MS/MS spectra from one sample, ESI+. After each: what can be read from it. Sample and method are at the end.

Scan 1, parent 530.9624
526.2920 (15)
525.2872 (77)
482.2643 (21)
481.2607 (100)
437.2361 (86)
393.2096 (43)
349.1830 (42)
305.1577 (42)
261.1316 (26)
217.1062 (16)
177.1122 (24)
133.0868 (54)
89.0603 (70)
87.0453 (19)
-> By mass alone: 89.0603 C4H9O2+, 87.0453 C4H7O2+. No formula scored well. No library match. Elutes at 4.1 min.

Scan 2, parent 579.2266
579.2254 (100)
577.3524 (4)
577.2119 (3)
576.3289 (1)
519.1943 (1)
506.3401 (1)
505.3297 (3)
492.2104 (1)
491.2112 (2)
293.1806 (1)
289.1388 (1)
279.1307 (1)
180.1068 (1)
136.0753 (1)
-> The ion is C33H33FN2NaO5+. This ion alone may not settle the call. Elutes at 5.2 min.

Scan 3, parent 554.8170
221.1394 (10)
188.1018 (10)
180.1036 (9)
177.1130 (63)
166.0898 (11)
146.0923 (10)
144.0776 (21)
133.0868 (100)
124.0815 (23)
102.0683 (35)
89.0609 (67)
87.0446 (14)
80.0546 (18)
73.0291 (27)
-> By mass alone: 89.0609 C4H9O2+, 87.0446 C4H7O2+, 73.0291 C3H5O2+. No formula scored well. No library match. Elutes at 4.9 min.

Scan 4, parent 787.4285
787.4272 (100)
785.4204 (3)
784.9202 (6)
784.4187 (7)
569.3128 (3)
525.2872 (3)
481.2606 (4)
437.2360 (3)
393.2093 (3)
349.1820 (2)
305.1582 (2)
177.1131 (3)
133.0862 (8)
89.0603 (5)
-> By mass alone: 89.0603 C4H9O2+. No formula scored well. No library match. Elutes at 4.1 min.

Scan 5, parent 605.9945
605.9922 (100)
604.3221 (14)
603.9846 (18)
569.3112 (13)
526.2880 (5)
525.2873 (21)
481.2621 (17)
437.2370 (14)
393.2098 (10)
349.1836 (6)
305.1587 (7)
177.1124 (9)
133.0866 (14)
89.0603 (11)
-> By mass alone: 89.0603 C4H9O2+. No formula scored well. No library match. Elutes at 4.2 min.

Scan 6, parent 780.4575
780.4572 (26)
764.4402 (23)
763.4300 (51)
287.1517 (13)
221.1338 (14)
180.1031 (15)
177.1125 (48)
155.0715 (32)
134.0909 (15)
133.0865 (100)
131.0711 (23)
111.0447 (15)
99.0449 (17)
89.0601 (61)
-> Neutral losses: NH3 to 763.4300. By mass alone: 89.0601 C4H9O2+. No formula scored well. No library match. Elutes at 3.6 min.

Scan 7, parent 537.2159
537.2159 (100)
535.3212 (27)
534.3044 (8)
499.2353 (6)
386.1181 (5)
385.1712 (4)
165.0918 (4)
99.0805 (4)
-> Ion formula probably C31H31FN2NaO4+. This ion alone may not settle the call. Elutes at 5.7 min.

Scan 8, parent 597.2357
597.2350 (100) = C33H35FN2NaO6+ (precursor)
595.3458 (3)
535.2362 (6)
489.1880 (3)
488.1826 (9)
470.2623 (3)
440.2234 (4)
177.1121 (5)
144.0767 (4)
133.0870 (11)
124.0815 (3)
102.0680 (4)
89.0604 (9)
73.0291 (3) = C3H5O2+
-> Likely para-Hydroxyatorvastatin, CC(C)c1c(C(=O)Nc2ccc(O)cc2)c(-c2ccccc2)c(-c2ccc(F)cc2)n1CCC(O)CC(O)CC(=O)O (C33H35FN2O6, [M+Na]+). Class: Pyrroles. This ion alone may not settle the call. Estimated probability 0.78. Elutes at 5.0 min.

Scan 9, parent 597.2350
597.2358 (100) = C33H35FN2NaO6+ (precursor)
580.2273 (4)
579.2256 (9) = C33H33FN2NaO5+
536.2371 (2)
535.2350 (5)
528.1684 (3)
527.1654 (7) = C28H25FN2NaO6+
509.1555 (4) = C28H23FN2NaO5+
489.1885 (6)
488.1841 (21)
466.2012 (5)
441.2268 (3)
440.2243 (10)
250.1027 (2)
-> [M+Na]+ of C33H35FN2O6; probably ortho-Hydroxyatorvastatin, CC(C)c1c(C(=O)Nc2ccccc2O)c(-c2ccccc2)c(-c2ccc(F)cc2)n1CCC(O)CC(O)CC(=O)O or a near isomer. Estimated probability 0.80. Elutes at 5.6 min.
Candidates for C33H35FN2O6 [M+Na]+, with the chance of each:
- ortho-Hydroxyatorvastatin, CC(C)c1c(C(=O)Nc2ccccc2O)c(-c2ccccc2)c(-c2ccc(F)cc2)n1CCC(O)CC(O)CC(=O)O (45%)
- para-Hydroxyatorvastatin, CC(C)c1c(C(=O)Nc2ccc(O)cc2)c(-c2ccccc2)c(-c2ccc(F)cc2)n1CCC(O)CC(O)CC(=O)O (21%)
- CC(C)c1c(C(=O)Nc2cccc(O)c2)c(-c2ccccc2)c(-c2ccc(F)cc2)n1CCC(O)CC(O)CC(=O)O (4%)
- other (30%)

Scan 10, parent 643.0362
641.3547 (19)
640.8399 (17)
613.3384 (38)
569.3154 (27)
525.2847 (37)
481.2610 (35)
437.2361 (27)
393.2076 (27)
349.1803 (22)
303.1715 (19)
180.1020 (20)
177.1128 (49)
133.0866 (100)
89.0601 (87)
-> By mass alone: 89.0601 C4H9O2+. No formula scored well. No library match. Elutes at 4.3 min.

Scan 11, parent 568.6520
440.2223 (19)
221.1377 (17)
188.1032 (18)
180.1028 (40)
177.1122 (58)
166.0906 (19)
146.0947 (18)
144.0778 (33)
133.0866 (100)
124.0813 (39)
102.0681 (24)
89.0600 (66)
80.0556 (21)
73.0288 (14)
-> By mass alone: 89.0600 C4H9O2+, 73.0288 C3H5O2+. No formula scored well. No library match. Elutes at 4.9 min.

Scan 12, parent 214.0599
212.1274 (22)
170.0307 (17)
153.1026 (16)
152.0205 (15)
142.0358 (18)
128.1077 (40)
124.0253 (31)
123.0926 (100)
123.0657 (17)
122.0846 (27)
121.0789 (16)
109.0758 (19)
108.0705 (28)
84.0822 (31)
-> The ion is C6H13KN3O3+. This ion alone may not settle the call. Some main peaks are unassigned, so the spectrum may be mixed. Elutes at 0.2 min.

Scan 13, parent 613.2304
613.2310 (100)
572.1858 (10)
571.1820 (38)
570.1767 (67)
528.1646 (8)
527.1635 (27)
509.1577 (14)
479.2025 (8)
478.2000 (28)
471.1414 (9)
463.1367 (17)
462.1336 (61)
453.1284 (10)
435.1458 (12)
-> Ion C33H35FN2NaO7+, likely [M+Na]+ of C33H35FN2O7; structure open. This ion alone may not settle the call. Estimated probability 0.86. Elutes at 5.6 min.

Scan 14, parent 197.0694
197.0677 (32) = C7H9N4O3+ (precursor)
182.0445 (8)
151.0596 (3)
141.0456 (5)
140.0467 (100) = C5H6N3O2+
112.0540 (7)
109.0513 (4)
107.0488 (4)
-> [M+H]+ of C7H8N4O3; best candidate, uncertain: 1,7-dimethyluric acid, Cn1c(=O)[nH]c2[nH]c(=O)n(C)c2c1=O. Class: Imidazopyrimidines. Estimated probability 0.59. Elutes at 0.7 min.
Candidates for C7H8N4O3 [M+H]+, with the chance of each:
- 1,7-dimethyluric acid, Cn1c(=O)[nH]c2[nH]c(=O)n(C)c2c1=O (59%)
- 6,8-dihydroxy-3,7-dimethylpurin-2-one, Cn1c(=O)[nH]c(=O)c2c1[nH]c(=O)n2C (3%)
- other (38%)

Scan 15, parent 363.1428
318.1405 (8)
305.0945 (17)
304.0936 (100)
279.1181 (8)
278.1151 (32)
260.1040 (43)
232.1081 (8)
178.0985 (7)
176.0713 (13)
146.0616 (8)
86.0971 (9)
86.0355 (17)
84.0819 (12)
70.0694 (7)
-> By mass alone: 86.0971 C5H12N+, 84.0819 C5H10N+. No formula scored well. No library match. Elutes at 0.6 min.

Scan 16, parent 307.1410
307.1392 (43) = C14H19N4O4+ (precursor)
291.1116 (7) = C13H15N4O4+
289.1262 (5)
248.1233 (14)
247.1193 (100) = C12H15N4O2+
235.1203 (21) = C11H15N4O2+
232.0967 (9)
231.0872 (12) = C11H11N4O2+
219.0873 (10) = C10H11N4O2+
204.0762 (4)
191.0824 (7) = C10H11N2O2+
180.1038 (4) = C10H14NO2+
129.1035 (4) = C6H13N2O+
84.0829 (4)
-> Ion C14H19N4O4+, likely [M+H]+ of C14H18N4O4; structure open. Estimated probability 0.79. Elutes at 3.0 min.

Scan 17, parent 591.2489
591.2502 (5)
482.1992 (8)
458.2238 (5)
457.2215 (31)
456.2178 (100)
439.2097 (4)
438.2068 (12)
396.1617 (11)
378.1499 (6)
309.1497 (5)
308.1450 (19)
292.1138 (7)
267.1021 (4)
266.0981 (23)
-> Ion C33H36FN2O7+, likely [M+H]+ of C33H35FN2O7; structure open. Estimated probability 0.76. Elutes at 4.4 min.
Candidates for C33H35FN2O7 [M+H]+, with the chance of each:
- CC(C)c1c(C(=O)Nc2ccc(O)cc2)c(-c2ccccc2)c(-c2ccc(F)c(O)c2)n1CCC(O)CC(O)CC(=O)O (in silico) (4%)
- CC(C)c1c(C(=O)Nc2ccc(O)cc2)c(-c2cccc(O)c2)c(-c2ccc(F)cc2)n1CCC(O)CC(O)CC(=O)O (in silico) (3%)
- CC(C)c1c(C(=O)Nc2ccc(O)cc2)c(-c2ccccc2O)c(-c2ccc(F)cc2)n1CCC(O)CC(O)CC(=O)O (in silico) (3%)
- other (90%)

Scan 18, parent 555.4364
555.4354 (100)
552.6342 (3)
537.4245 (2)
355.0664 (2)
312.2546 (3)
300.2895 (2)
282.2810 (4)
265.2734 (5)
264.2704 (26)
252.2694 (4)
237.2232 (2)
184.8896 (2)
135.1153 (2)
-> Formula candidates: C31H59N2O6+ (71% of fragment height). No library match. Elutes at 10.2 min.

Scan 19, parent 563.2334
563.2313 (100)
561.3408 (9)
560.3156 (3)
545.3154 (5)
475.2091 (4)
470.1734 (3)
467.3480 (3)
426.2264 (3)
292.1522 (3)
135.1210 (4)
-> The ion is C33H33FN2NaO4+. This ion alone may not settle the call. Elutes at 6.1 min.

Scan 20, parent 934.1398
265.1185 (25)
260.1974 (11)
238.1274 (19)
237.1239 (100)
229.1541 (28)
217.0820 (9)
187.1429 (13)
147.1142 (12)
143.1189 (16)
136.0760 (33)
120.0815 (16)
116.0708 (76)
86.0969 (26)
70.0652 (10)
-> By mass alone: 116.0708 C5H10NO2+, 86.0969 C5H12N+, 70.0652 C4H8N+. No formula scored well. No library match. Elutes at 4.8 min.

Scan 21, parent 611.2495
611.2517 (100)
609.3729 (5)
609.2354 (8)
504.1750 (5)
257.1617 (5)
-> The ion is C34H37FN2NaO6+. This ion alone may not settle the call. Elutes at 5.4 min.

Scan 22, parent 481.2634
481.2612 (39) = C20H42NaO11+ (precursor)
479.2467 (29)
437.2360 (48) = C18H38NaO10+
435.2192 (37) = C18H36NaO10+
419.2235 (29) = C18H36NaO9+
393.2101 (38) = C16H34NaO9+
391.1951 (34)
349.1855 (26) = C14H30NaO8+
177.1131 (38) = C8H17O4+
133.0871 (97) = C6H13O3+
111.0448 (38) = C6H7O2+
99.0433 (32)
89.0602 (100) = C4H9O2+
87.0450 (42) = C4H7O2+
-> Likely decaethylene glycol, OCCOCCOCCOCCOCCOCCOCCOCCOCCOCCO (C20H42O11, [M+Na]+). Estimated probability 0.83. Elutes at 3.8 min.
Candidates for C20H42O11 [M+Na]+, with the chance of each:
- decaethylene glycol, OCCOCCOCCOCCOCCOCCOCCOCCOCCOCCO (83%)
- other (17%)

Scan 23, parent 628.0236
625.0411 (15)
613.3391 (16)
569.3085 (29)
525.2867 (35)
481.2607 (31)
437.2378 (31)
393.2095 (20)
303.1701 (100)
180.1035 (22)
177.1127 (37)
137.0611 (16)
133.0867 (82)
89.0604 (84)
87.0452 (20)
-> By mass alone: 89.0604 C4H9O2+, 87.0452 C4H7O2+. No formula scored well. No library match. Elutes at 4.3 min.

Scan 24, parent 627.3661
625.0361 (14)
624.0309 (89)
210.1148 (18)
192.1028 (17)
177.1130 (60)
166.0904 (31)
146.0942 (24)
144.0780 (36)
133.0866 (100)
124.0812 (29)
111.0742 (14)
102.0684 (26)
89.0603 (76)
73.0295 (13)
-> By mass alone: 89.0603 C4H9O2+, 73.0295 C3H5O2+. No formula scored well. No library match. Elutes at 5.0 min.

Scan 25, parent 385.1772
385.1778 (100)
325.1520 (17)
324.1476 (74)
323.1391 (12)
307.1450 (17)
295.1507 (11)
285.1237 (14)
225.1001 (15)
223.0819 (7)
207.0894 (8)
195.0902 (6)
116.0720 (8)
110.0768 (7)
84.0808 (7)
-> By mass alone: 116.0720 C5H10NO2+, 84.0808 C5H10N+. No formula scored well. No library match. Elutes at 2.3 min.

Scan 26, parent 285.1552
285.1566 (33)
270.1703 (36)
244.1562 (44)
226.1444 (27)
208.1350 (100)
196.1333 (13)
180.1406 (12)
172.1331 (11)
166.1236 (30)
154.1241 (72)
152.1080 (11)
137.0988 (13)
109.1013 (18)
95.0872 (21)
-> By mass alone: 95.0872 C7H11+. Formula candidates: C12H21N4O4+ (86% of fragment height). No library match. Elutes at 1.1 min.

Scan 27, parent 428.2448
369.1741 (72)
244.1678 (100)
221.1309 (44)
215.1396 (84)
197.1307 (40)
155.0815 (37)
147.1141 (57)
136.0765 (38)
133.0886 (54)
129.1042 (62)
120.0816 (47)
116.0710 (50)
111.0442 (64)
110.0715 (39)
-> Neutral losses: C3H9N to 369.1741. By mass alone: 116.0710 C5H10NO2+. No formula scored well. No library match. Elutes at 2.7 min.

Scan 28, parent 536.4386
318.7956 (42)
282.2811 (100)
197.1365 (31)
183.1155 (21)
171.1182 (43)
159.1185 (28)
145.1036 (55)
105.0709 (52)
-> By mass alone: 159.1185 C12H15+, 105.0709 C8H9+. No formula scored well. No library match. Elutes at 11.0 min.

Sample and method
Organism or sample type: Homo sapiens
Acquired on: maXis
Preparation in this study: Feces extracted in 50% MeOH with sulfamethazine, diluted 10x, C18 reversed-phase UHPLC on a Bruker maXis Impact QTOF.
Treatment: no buffer
Extract: 50% methanol
Clinical group: HIV infection with opioid and methamphetamine addiction
Material: feces
Method: C18 RP-UHPLC, Bruker maXis Impact
Title: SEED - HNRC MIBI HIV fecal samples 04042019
